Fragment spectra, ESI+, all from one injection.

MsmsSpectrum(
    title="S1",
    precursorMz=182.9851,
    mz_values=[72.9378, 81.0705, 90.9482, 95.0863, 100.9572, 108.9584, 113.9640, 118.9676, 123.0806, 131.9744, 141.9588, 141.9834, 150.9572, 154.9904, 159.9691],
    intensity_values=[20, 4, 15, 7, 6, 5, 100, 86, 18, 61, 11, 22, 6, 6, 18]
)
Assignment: Reads as inorganic or metal-containing ion. (p = 0.80). tR 603 s.

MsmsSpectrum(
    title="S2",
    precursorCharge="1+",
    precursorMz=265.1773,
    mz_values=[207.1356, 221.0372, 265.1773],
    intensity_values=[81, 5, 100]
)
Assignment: Tentative composition C14H26NaO3+. (p = 0.86). tR 605 s.
Annotated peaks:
207.1356 = C11H20NaO2+ loss of C3H6O
265.1773 = C14H26NaO3+ (precursor)

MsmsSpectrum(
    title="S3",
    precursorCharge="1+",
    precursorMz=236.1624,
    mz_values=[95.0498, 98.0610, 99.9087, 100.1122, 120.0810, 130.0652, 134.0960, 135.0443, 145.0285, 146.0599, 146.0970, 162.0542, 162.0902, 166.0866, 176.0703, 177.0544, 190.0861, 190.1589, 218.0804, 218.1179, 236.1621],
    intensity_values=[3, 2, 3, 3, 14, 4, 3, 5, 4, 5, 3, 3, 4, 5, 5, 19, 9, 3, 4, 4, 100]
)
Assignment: Tentative composition C12H23NNaO2+. This ion alone may not settle the call. tR 603 s.

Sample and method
Instrument: Q Exactive
Run type: blank
Project: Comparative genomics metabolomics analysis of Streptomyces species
